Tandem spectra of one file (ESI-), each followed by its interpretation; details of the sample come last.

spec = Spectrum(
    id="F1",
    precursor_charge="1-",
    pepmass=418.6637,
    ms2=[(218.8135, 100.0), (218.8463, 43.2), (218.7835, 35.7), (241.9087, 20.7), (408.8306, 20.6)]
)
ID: Reads as inorganic or metal-containing ion. tR 9.3 min. CE 40.

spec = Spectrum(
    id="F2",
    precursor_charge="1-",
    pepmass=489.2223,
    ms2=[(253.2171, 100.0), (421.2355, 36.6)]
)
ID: Ion C21H39NaO9P-, likely [M-H+HCOONa]- of C20H39O7P; structure open. Class: Glycerophospholipids. This ion alone may not settle the call. tR 9.3 min. CE 40.
Annotated peaks: 253.2171 C16H29O2-

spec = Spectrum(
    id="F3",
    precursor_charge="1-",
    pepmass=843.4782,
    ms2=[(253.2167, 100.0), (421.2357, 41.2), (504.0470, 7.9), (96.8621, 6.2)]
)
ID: Ion formula probably C40H77O14P2-. This ion alone may not settle the call. tR 9.3 min. CE 40.
Annotated peaks: 253.2167 C16H29O2-

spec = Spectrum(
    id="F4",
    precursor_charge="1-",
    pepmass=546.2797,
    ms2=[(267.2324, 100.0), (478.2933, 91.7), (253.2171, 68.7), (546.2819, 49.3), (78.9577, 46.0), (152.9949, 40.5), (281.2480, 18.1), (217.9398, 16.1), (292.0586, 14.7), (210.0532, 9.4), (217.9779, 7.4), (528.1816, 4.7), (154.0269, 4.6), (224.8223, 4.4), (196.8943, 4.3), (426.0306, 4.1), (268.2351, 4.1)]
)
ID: A weak lead: LPE 18:1, C23H46NO7P, [M-H+HCOONa]-. This ion alone may not settle the call. tR 9.3 min. CE 40.
Annotated peaks: 78.9577 O3P- | 253.2171 C16H29O2- | 267.2324 C17H31O2- | 281.2480 C18H33O2- | 546.2819 C24H46NNaO9P- (precursor)

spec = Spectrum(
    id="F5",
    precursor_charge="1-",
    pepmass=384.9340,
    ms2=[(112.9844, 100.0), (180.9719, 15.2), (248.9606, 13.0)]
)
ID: Probably not a sample metabolite as such: salt cluster ion, C6O6F9Na2-. tR 9.3 min. CE 40.

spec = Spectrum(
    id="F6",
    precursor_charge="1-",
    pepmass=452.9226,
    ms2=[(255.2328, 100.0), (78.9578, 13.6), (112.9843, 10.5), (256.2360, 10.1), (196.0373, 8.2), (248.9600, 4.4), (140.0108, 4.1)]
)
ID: Reads as inorganic or metal-containing ion. This scan alone may not settle the call. The spectrum may be mixed. tR 9.3 min. CE 40.

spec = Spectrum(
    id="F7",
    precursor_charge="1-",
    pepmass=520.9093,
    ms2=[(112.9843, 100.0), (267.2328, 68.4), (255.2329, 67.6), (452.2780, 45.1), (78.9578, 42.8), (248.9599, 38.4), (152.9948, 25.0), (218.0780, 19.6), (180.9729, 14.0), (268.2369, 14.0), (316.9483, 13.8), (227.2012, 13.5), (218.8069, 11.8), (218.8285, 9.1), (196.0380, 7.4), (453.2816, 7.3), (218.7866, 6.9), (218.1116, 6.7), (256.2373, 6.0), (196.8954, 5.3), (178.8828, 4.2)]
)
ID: Probably not a sample metabolite as such: salt cluster ion, C8O8F12Na3-. The spectrum may be mixed. tR 9.3 min. CE 40.

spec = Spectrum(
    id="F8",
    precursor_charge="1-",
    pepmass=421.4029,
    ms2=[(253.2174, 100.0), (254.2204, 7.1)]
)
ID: Ion C28H53O2-, likely [M-H]- of C28H54O2; structure open. Class: Fatty Acyls. This scan alone may not settle the call. The spectrum may be mixed. tR 9.3 min. CE 40.
Chance of each structure for C28H54O2 [M-H]-: dodecyl hexadec-11-enoate, CCCCC=CCCCCCCCCCC(=O)OCCCCCCCCCCCC (26%) | none of these (74%)
Annotated peaks: 253.2174 C16H29O2-

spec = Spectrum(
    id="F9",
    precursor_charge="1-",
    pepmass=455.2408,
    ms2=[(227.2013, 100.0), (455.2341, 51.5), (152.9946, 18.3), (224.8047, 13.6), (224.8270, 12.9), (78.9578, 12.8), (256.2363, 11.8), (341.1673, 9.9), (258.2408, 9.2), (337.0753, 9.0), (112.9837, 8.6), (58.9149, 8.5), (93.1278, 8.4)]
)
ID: A weak lead: LPG 14:0, C20H41O9P, [M-H]-. This scan alone may not settle the call. tR 9.3 min. CE 40.
Annotated peaks: 78.9578 O3P- | 152.9946 C3H6O5P- | 227.2013 C14H27O2- | 455.2341 C20H40O9P- (precursor)

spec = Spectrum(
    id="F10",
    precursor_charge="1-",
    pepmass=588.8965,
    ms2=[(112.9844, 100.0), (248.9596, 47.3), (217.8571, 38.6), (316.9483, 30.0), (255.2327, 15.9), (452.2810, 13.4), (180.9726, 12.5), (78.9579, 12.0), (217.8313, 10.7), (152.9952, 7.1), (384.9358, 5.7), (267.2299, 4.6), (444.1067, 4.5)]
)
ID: Probably not a sample metabolite as such: salt cluster ion, C9H5O14F6Na6-. tR 9.3 min. CE 40.

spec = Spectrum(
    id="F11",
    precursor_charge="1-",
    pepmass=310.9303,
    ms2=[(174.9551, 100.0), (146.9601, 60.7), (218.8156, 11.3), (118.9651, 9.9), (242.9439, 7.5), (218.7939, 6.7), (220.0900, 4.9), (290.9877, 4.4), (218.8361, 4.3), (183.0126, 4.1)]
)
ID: Reads as inorganic or metal-containing ion. tR 9.3 min. CE 40.

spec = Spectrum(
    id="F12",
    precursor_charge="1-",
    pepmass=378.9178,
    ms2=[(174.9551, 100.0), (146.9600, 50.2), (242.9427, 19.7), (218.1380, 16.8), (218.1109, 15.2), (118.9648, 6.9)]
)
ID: Reads as inorganic or metal-containing ion. tR 9.4 min. CE 40.

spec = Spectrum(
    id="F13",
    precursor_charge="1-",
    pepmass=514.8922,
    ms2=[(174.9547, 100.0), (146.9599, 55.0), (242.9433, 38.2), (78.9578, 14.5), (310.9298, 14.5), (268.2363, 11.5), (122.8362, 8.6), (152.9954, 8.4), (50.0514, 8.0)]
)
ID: Reads as inorganic or metal-containing ion. tR 9.4 min. CE 40.

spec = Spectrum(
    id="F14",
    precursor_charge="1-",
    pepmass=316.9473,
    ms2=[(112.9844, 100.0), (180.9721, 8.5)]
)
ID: Ion formula probably C13H2O8P-. May be an in-source fragment. Much of the strong signal is not assigned to this ion. tR 9.4 min. CE 40.

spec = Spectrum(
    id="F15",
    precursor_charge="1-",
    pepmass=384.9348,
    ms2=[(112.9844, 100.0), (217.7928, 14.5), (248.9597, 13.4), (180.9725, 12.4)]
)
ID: Probably not a sample metabolite as such: salt cluster ion, C6O6F9Na2-. tR 9.4 min. CE 40.

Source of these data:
Organism or sample type: Edwardsiella tarda
Mass spectrometer: Agilent 6470A
Strain: ATCC 15947
Material: Bacterial cells
Time: 5 h
Treatment: exogenous L-arginine
Medium: M9 minimal medium
Sample metadata: chromatography: Normal phase; Agilent ZORBAX Eclipse Plus C18 (100 x 2.1 mm, 3.5 µm)
Study: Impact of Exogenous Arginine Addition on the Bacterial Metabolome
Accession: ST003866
